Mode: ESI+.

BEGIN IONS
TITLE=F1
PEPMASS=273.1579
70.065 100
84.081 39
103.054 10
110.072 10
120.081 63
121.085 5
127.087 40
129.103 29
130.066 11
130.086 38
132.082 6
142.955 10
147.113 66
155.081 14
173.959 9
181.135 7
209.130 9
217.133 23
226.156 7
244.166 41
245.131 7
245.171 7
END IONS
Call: Low-mass fragments fit 129.103 C6H13N2O+, 127.087 C6H11N2O+, 120.081 C8H10N+, 103.054 C8H7+, 84.081 C5H10N+, 70.065 C4H8N+. Commonly read as 120.081 (phenylalanine immonium), 84.081 (lysine or pipecolate immonium), 70.065 (proline immonium), though other structures fit. Candidate ion formulas, none certain: C16H21N2O2+ (score 0.41, explains 75%). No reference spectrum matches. Retention 139 s.

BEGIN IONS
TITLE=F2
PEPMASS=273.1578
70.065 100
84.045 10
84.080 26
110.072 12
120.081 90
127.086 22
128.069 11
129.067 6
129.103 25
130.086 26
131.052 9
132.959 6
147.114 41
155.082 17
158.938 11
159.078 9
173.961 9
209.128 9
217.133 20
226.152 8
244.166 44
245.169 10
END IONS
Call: Low-mass fragments fit 129.103 C6H13N2O+, 120.081 C8H10N+, 84.080 C5H10N+, 84.045 C4H6NO+, 70.065 C4H8N+. Commonly read as 120.081 (phenylalanine immonium), 84.080 (lysine or pipecolate immonium), 70.065 (proline immonium), though other structures fit. No formula scored well. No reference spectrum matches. Retention 138 s.

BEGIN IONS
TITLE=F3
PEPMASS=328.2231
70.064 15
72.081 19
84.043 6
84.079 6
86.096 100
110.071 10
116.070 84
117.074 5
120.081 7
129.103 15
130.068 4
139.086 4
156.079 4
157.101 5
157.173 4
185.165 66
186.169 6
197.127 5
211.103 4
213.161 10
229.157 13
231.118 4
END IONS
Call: [M+H]+ of C16H29N3O4; a weak lead is Leu-Val-Pro, CC(C)CC(N)C(=O)NC(C(=O)N1CCCC1C(=O)O)C(C)C or something close to it. Retention 133 s.
Candidates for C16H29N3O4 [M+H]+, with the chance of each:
  Ile-Val-Pro, CCC(C)C(N)C(=O)NC(C(=O)N1CCCC1C(=O)O)C(C)C 0.10
  Val-Ile-Pro, CCC(C)C(NC(=O)C(N)C(C)C)C(=O)N1CCCC1C(=O)O 0.08
  Leu-Val-Pro, CC(C)CC(N)C(=O)NC(C(=O)N1CCCC1C(=O)O)C(C)C 0.06
  Val-Leu-Pro, CC(C)CC(NC(=O)C(N)C(C)C)C(=O)N1CCCC1C(=O)O 0.04
  not listed 0.72
Peak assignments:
  197.127 C10H17N2O2+
  185.165 C10H21N2O+
  157.101 C12H13+
  139.086 C7H11N2O+
  129.103 C6H13N2O+
  120.081 C8H10N+
  116.070 C5H10NO2+
  110.071 C5H8N3+
  86.096 C5H12N+
  84.043 C4H6NO+
  72.081 C4H10N+
  70.064 C4H8N+

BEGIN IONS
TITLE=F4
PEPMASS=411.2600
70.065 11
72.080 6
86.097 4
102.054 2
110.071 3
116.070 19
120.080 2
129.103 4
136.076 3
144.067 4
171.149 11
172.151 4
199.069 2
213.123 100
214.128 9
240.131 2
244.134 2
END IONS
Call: Likely CC(C)C(N)C(=O)NC(C(=O)N1CCCC1C(=O)N1CCCC1C(=O)O)C(C)C or a close isomer (C20H34N4O5, [M+H]+). Class: Polypeptides. Retention 132 s.
Candidates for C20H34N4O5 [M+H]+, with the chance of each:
  CC(C)C(N)C(=O)NC(C(=O)N1CCCC1C(=O)N1CCCC1C(=O)O)C(C)C 0.73
  not listed 0.27
Peak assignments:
  213.123 C10H17N2O3+
  171.149 C9H19N2O+
  116.070 C5H10NO2+
  72.080 C4H10N+
  70.065 C4H8N+

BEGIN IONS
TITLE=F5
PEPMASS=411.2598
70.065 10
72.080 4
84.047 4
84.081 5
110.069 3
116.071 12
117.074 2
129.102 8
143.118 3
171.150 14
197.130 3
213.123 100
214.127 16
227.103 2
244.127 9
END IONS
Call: Likely CC(C)C(N)C(=O)NC(C(=O)N1CCCC1C(=O)N1CCCC1C(=O)O)C(C)C or a close isomer (C20H34N4O5, [M+H]+). Class: Polypeptides. Retention 128 s.
Candidates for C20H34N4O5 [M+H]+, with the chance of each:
  CC(C)C(N)C(=O)NC(C(=O)N1CCCC1C(=O)N1CCCC1C(=O)O)C(C)C 0.72
  not listed 0.28
Peak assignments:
  213.123 C10H17N2O3+
  171.150 C9H19N2O+
  129.102 C6H13N2O+
  116.071 C5H10NO2+
  84.081 C5H10N+
  70.065 C4H8N+

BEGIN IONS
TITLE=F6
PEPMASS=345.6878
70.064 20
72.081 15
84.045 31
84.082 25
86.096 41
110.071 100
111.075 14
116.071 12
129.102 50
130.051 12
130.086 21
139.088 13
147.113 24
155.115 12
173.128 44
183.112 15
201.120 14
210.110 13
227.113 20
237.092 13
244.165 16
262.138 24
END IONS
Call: Low-mass fragments fit 116.071 C5H10NO2+, 86.096 C5H12N+, 84.082 C5H10N+, 84.045 C4H6NO+, 72.081 C4H10N+, 70.064 C4H8N+. Commonly read as 86.096 (leucine or isoleucine immonium), 84.082 (lysine or pipecolate immonium), 84.045 (glutamate or glutamine fragment), though other structures fit. No formula scored well. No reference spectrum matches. Retention 124 s.

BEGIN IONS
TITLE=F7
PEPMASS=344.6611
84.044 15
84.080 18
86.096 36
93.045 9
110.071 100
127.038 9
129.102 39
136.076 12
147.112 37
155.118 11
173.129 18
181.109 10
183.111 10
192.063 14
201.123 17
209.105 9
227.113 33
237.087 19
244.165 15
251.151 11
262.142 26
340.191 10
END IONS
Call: Low-mass fragments fit 86.096 C5H12N+, 84.080 C5H10N+, 84.044 C4H6NO+. Commonly read as 86.096 (leucine or isoleucine immonium), 84.080 (lysine or pipecolate immonium), 84.044 (glutamate or glutamine fragment), though other structures fit. No formula scored well. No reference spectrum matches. Retention 121 s.

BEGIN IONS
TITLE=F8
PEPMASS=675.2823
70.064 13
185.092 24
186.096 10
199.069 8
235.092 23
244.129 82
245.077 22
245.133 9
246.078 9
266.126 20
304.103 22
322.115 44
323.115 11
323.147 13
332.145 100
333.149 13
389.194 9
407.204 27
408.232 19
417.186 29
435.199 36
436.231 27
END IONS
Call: Likely formula C27H42N6O14 ([M+H]+, ion C27H43N6O14+). Class: Polypeptides. This scan alone may not settle the call. Retention 130 s.
Peak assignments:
  408.232 C17H34N3O8+
  244.129 C10H18N3O4+
  185.092 C8H13N2O3+
  70.064 C4H8N+

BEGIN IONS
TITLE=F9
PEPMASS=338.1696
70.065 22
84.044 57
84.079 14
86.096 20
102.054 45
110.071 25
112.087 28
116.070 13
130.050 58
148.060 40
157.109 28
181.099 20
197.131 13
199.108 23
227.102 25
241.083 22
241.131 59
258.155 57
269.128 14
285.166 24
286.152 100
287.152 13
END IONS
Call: Ion formula probably C14H25N3NaO5+. This ion alone may not settle the call. Retention 120 s.
Peak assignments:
  148.060 C5H10NO4+
  130.050 C5H8NO3+
  116.070 C5H10NO2+
  112.087 C5H10N3+
  110.071 C5H8N3+
  102.054 C4H8NO2+
  86.096 C5H12N+
  84.079 C5H10N+
  84.044 C4H6NO+
  70.065 C4H8N+

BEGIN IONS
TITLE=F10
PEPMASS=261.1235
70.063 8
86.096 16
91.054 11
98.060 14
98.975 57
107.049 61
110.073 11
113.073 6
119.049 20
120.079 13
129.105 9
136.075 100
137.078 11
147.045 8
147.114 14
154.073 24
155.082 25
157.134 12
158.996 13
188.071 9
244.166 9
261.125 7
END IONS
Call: Likely cyclo(tyrosyl-prolyl), O=C1NC(Cc2ccc(O)cc2)C(=O)N2CCCC12 or a close isomer (C14H16N2O3, [M+H]+). Class: Carboxylic acids and derivatives. Retention 138 s.
Candidates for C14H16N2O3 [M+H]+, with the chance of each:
  cyclo(tyrosyl-prolyl), O=C1NC(Cc2ccc(O)cc2)C(=O)N2CCCC12 0.83
  O=C1NC2CCCN(C2=O)C1Cc1ccc(O)cc1 0.05
  not listed 0.12
Peak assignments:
  261.125 C14H17N2O3+ (precursor)
  188.071 C11H10NO2+
  155.082 C7H11N2O2+
  147.045 C9H7O2+
  136.075 C8H10NO+
  120.079 C8H10N+
  119.049 C8H7O+
  107.049 C7H7O+
  98.060 C5H8NO+
  91.054 C7H7+
  86.096 C5H12N+

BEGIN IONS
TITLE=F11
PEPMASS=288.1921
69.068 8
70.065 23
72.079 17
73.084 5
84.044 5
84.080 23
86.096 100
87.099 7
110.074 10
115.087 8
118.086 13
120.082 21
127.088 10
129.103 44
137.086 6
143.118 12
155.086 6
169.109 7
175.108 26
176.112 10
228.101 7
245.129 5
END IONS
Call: Likely formula C13H25N3O4 ([M+H]+, ion C13H26N3O4+). Class: Polypeptides. This scan alone may not settle the call. Retention 134 s.
Candidates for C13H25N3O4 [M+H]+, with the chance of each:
  Leu-Gly-Val, CC(C)CC(N)C(=O)NCC(=O)NC(C(=O)O)C(C)C 0.25
  Ile-Gly-Val, CCC(C)C(N)C(=O)NCC(=O)NC(C(=O)O)C(C)C 0.15
  not listed 0.60
Peak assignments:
  175.108 C7H15N2O3+
  155.086 C12H11+
  143.118 C7H15N2O+
  129.103 C6H13N2O+
  127.088 C6H11N2O+
  120.082 C8H10N+
  118.086 C5H12NO2+
  115.087 C5H11N2O+
  86.096 C5H12N+
  84.080 C5H10N+
  84.044 C4H6NO+
  70.065 C4H8N+
  69.068 C5H9+

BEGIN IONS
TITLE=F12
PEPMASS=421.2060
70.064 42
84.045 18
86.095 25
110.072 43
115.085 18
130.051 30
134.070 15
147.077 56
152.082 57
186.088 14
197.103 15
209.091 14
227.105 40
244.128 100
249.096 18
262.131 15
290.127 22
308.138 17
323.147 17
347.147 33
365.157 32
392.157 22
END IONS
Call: Low-mass fragments fit 115.085 C5H11N2O+, 86.095 C5H12N+, 84.045 C4H6NO+, 70.064 C4H8N+. Commonly read as 86.095 (leucine or isoleucine immonium), 84.045 (glutamate or glutamine fragment), 70.064 (proline immonium), though other structures fit. No formula scored well. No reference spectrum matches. Retention 136 s.

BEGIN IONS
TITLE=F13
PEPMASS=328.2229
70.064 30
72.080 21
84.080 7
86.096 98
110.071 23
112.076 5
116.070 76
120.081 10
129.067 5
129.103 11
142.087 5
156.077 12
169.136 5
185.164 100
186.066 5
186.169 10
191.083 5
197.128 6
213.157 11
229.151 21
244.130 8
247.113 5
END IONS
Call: [M+H]+ of C16H29N3O4; a weak lead is Leu-Val-Pro, CC(C)CC(N)C(=O)NC(C(=O)N1CCCC1C(=O)O)C(C)C or something close to it. Class: Carboxylic acids and derivatives. Retention 137 s.
Candidates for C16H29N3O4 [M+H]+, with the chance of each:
  Ile-Val-Pro, CCC(C)C(N)C(=O)NC(C(=O)N1CCCC1C(=O)O)C(C)C 0.10
  Val-Ile-Pro, CCC(C)C(NC(=O)C(N)C(C)C)C(=O)N1CCCC1C(=O)O 0.08
  Leu-Val-Pro, CC(C)CC(N)C(=O)NC(C(=O)N1CCCC1C(=O)O)C(C)C 0.06
  Val-Leu-Pro, CC(C)CC(NC(=O)C(N)C(C)C)C(=O)N1CCCC1C(=O)O 0.04
  not listed 0.72
Peak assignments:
  244.130 C10H18N3O4+
  197.128 C10H17N2O2+
  185.164 C10H21N2O+
  156.077 C6H10N3O2+
  142.087 C7H12NO2+
  129.103 C6H13N2O+
  129.067 C5H9N2O2+
  120.081 C8H10N+
  116.070 C5H10NO2+
  110.071 C5H8N3+
  86.096 C5H12N+
  84.080 C5H10N+
  72.080 C4H10N+
  70.064 C4H8N+

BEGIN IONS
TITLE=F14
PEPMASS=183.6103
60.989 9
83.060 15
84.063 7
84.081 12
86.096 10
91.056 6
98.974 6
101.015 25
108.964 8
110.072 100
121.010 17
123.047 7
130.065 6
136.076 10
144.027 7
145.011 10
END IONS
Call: No formula scored well. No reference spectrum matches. Retention 111 s.

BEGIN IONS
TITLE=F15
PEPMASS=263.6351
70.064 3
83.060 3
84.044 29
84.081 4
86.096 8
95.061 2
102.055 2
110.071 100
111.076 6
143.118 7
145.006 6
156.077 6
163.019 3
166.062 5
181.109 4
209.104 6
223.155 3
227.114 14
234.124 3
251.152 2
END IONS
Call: No formula scored well. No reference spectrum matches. Retention 115 s.

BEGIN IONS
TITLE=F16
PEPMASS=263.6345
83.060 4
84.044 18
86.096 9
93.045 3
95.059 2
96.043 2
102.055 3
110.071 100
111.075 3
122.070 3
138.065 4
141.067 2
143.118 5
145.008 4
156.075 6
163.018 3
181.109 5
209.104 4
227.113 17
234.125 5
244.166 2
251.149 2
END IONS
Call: No formula scored well. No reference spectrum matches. Retention 117 s.

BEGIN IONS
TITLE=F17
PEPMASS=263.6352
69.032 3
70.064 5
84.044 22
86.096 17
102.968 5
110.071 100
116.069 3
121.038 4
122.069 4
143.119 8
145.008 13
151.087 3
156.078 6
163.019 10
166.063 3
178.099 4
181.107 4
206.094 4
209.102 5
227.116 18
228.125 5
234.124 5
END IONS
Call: No formula scored well. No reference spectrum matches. Retention 110 s.

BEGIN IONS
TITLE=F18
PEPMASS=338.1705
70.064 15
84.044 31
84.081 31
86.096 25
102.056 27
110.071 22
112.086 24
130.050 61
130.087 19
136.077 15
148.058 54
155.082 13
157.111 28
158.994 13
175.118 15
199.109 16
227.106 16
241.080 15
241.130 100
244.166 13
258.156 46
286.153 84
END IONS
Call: Ion formula probably C14H25N3NaO5+. This ion alone may not settle the call. Retention 116 s.
Peak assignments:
  258.156 C13H21N3NaO+
  244.166 C11H22N3O3+
  199.109 C12H16NaO+
  130.087 C6H12NO2+
  130.050 C5H8NO3+
  112.086 C5H10N3+
  110.071 C5H8N3+
  86.096 C5H12N+
  84.081 C5H10N+
  84.044 C4H6NO+
  70.064 C4H8N+

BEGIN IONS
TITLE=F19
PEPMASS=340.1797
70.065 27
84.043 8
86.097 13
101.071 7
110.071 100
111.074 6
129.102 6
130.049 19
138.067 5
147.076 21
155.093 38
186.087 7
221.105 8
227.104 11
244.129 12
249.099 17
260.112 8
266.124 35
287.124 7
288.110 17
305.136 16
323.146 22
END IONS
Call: Reads as metal adduct ion. Retention 126 s.

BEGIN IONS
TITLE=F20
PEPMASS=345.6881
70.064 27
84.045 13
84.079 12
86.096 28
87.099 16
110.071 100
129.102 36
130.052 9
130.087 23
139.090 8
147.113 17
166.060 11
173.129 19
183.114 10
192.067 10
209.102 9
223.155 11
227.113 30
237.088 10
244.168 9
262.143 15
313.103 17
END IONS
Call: Low-mass fragments fit 130.087 C6H12NO2+, 86.096 C5H12N+, 84.079 C5H10N+, 84.045 C4H6NO+, 70.064 C4H8N+. Commonly read as 86.096 (leucine or isoleucine immonium), 70.064 (proline immonium), though other structures fit. No formula scored well. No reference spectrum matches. Retention 122 s.

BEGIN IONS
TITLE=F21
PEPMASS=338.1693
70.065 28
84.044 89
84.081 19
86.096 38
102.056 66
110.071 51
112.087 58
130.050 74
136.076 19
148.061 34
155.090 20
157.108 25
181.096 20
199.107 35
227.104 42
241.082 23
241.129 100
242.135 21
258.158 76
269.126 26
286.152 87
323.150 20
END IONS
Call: Ion formula probably C14H25N3NaO5+. This ion alone may not settle the call. Retention 121 s.
Peak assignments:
  258.158 C13H21N3NaO+
  242.135 C10H21NNaO4+
  199.107 C9H15N2O3+
  181.096 C9H13N2O2+
  148.061 C5H10NO4+
  136.076 C8H10NO+
  130.050 C5H8NO3+
  112.087 C5H10N3+
  110.071 C5H8N3+
  102.056 C4H8NO2+
  86.096 C5H12N+
  84.081 C5H10N+
  84.044 C4H6NO+
  70.065 C4H8N+

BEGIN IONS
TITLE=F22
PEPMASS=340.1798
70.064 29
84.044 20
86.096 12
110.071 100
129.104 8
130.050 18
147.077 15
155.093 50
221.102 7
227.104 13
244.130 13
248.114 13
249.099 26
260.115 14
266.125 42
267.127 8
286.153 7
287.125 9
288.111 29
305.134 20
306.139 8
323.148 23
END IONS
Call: Reads as metal adduct ion. Retention 125 s.

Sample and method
Mass spectrometer: impact
Time: 72 h
Medium: LB
Setting: static 24-well plate, 37 C
Run type: medium control
Project: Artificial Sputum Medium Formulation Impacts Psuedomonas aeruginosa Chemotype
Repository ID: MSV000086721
